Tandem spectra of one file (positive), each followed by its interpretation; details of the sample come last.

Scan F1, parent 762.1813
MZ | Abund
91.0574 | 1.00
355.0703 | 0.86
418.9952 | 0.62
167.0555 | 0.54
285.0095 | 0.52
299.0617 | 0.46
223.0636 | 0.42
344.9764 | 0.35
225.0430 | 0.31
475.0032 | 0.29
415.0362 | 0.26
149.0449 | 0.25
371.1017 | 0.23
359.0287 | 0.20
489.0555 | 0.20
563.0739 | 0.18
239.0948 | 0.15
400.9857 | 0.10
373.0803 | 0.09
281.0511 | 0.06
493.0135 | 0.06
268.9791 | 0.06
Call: Likely siloxane background ion. RT = 726 s

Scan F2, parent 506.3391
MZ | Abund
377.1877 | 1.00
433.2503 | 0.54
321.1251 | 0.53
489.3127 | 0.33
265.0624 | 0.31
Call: Neutral losses: NH3 to 489.3127. Main product ions: 433.2503 C25H38O4P+, 377.1877 C21H30O4P+. [M+NH4]+ of C29H45O4P; best candidate, uncertain: bis(2,4-ditert-butylphenyl) methyl phosphate, COP(=O)(Oc1ccc(C(C)(C)C)cc1C(C)(C)C)Oc1ccc(C(C)(C)C)cc1C(C)(C)C. RT = 719 s.
Chance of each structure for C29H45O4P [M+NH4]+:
- 64% bis(2,4-ditert-butylphenyl) methyl phosphate, COP(=O)(Oc1ccc(C(C)(C)C)cc1C(C)(C)C)Oc1ccc(C(C)(C)C)cc1C(C)(C)C
- 36% something else

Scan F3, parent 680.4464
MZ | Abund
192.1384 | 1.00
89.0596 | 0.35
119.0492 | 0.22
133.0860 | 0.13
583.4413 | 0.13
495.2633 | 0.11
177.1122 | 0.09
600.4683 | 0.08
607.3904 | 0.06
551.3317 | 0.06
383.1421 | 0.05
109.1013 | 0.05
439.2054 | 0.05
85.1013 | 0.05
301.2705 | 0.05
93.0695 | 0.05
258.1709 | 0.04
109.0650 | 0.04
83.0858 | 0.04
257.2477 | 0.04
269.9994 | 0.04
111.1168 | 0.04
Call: Small ions: 133.0860 C6H13O3+, 109.1013 C8H13+, 89.0596 C4H9O2+. Formula: undetermined. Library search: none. RT = 721 s

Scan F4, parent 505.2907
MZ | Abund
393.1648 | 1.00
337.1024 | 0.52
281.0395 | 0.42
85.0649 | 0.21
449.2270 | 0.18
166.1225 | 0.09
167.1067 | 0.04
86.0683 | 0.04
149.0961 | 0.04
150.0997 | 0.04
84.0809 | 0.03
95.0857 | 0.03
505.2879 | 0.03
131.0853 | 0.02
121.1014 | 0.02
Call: Neutral losses: C4H8 to 449.2270. Fragments: 393.1648 C21H30O3PS+, 337.1024 C17H22O3PS+, 281.0395 C13H14O3PS+. Best ion formula, uncertain: C29H46O3PS+. RT = 740 s.
Chance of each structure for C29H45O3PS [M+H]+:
- 16% CSP(=O)(Oc1ccc(C(C)(C)C)cc1C(C)(C)C)Oc1ccc(C(C)(C)C)cc1C(C)(C)C (in silico)
- 84% something else

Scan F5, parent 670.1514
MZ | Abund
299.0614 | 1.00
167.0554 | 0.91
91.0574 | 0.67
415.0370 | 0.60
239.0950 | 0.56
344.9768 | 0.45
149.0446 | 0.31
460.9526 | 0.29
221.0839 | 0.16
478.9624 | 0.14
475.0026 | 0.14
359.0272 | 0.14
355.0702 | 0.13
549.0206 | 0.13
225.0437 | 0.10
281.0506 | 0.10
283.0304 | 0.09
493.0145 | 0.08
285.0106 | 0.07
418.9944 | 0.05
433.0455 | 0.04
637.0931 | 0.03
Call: Likely siloxane background ion. RT = 760 s

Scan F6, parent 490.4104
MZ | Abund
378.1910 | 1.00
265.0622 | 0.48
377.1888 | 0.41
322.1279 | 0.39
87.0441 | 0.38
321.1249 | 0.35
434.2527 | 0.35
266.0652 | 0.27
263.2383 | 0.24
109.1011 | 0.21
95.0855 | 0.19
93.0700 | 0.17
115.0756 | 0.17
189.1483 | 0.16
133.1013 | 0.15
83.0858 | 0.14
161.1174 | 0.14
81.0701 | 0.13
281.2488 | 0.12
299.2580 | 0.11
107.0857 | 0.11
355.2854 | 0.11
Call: Composition C27H56NO6+; not identified further. This scan alone may not settle the call. RT = 721 s

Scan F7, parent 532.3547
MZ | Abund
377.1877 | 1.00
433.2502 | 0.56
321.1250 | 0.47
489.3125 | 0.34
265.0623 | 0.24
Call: Tentative formulas, best first: C31H51NO4P+ (score 0.18, explains 100%). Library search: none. RT = 719 s

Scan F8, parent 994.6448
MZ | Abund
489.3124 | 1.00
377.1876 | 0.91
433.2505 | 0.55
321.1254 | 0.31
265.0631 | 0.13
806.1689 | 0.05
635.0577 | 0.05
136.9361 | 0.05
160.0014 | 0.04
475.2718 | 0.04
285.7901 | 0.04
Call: [2M+NH4]+ of C29H45O4P; best candidate, uncertain: bis(2,4-ditert-butylphenyl) methyl phosphate, COP(=O)(Oc1ccc(C(C)(C)C)cc1C(C)(C)C)Oc1ccc(C(C)(C)C)cc1C(C)(C)C. Another ion of the same compound would help confirm this. RT = 720 s

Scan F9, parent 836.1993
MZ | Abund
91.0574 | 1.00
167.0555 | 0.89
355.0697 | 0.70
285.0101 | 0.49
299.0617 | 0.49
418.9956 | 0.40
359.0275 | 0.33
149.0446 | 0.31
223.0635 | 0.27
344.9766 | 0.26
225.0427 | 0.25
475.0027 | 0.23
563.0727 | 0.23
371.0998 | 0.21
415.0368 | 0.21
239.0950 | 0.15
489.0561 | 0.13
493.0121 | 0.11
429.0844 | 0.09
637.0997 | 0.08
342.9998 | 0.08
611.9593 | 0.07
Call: Likely siloxane background ion. RT = 767 s

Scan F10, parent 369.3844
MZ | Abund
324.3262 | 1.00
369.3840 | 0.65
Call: Neutral losses: C2H7N to 324.3262. [M+H]+ of C23H48N2O; probably Stearamidopropyl dimethylamine, CCCCCCCCCCCCCCCCCC(=O)NCCCN(C)C or a near isomer. Class: Fatty Acyls. RT = 777 s.
Chance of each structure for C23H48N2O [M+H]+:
- 81% Stearamidopropyl dimethylamine, CCCCCCCCCCCCCCCCCC(=O)NCCCN(C)C
- 19% something else

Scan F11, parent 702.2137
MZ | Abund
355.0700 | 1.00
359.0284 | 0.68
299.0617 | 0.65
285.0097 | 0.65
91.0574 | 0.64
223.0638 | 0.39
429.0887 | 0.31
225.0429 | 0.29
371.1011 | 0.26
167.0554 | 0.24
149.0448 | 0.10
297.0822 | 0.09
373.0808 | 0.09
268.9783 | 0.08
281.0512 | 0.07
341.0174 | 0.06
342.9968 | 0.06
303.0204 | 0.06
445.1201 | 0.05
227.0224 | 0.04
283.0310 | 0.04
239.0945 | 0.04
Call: Likely siloxane background ion. RT = 721 s

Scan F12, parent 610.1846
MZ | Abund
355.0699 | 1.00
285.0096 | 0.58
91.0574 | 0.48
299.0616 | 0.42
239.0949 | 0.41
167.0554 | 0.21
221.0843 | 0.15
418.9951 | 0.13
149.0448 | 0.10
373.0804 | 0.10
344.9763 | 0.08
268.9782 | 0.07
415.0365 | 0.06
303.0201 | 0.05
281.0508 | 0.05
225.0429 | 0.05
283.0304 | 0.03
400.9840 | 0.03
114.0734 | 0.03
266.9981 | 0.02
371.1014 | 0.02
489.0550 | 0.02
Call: Likely siloxane background ion. RT = 734 s

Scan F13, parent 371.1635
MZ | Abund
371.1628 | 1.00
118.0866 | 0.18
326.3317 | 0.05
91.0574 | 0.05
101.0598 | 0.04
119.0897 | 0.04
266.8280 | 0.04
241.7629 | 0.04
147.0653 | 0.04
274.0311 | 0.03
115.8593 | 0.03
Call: Small ions: 147.0653 C6H11O4+, 118.0866 C5H12NO2+, 101.0598 C5H9O2+. Formula: undetermined. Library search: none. RT = 766 s

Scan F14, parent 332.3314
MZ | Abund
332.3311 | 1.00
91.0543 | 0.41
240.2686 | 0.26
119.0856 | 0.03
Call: Fragments: 240.2686 C16H34N+, 119.0856 C9H11+, 91.0543 C7H7+. [M]+ of C23H42N; a weak lead is Benzyl-dimethyl-tetradecylammonium, CCCCCCCCCCCCCC[N+](C)(C)Cc1ccccc1 or something close to it. Class: Benzene and substituted derivatives. RT = 749 s.
Chance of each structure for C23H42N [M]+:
- 55% Benzyl-dimethyl-tetradecylammonium, CCCCCCCCCCCCCC[N+](C)(C)Cc1ccccc1
- 45% something else

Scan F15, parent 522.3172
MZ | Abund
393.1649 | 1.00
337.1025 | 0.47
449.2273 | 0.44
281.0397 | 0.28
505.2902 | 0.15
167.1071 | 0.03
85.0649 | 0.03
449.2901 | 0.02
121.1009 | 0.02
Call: Neutral losses: NH3 to 505.2902. Best ion formula, uncertain: C29H49NO3PS+. Another ion of the same compound would help confirm this. RT = 740 s

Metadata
Source given for the study: environmental samples
Mass spectrometer: Q Exactive
Preparation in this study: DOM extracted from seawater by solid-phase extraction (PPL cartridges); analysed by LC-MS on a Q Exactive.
Sample metadata: extract: solid-phase extraction (PPL); material: coral reef seawater dissolved organic matter; setting: coral reef; method: Q Exactive LC-MS
Data set: DOM - Curacao Coral Reef
